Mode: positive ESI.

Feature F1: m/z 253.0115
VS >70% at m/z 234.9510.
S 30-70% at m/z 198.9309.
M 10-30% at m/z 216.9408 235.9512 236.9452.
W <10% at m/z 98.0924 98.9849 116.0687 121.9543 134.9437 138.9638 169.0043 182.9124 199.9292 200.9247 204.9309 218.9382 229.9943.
Reads as inorganic or metal-containing ion. (p = 0.65). Retention time: 2.1 min.

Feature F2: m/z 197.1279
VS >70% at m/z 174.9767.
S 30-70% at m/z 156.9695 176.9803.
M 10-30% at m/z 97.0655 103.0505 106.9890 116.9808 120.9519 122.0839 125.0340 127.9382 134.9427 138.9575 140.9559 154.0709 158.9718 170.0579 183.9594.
Low-mass fragments fit 125.0340 C5H5N2O2+, 103.0505 C3H7N2O2+. Retention time: 0.7 min.

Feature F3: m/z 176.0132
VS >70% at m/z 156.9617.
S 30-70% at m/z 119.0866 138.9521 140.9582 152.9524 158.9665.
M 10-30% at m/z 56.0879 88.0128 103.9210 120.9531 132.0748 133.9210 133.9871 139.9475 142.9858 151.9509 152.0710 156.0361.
Unassigned. Retention time: 2.0 min.

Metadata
Acquired on: maXis
Study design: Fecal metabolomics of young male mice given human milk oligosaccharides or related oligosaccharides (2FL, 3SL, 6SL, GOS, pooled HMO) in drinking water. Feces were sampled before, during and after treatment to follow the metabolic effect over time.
This injection: run type: blank; method: C18 reverse phase, positive ESI LC-MS/MS
Keywords: Metabolomics
Repository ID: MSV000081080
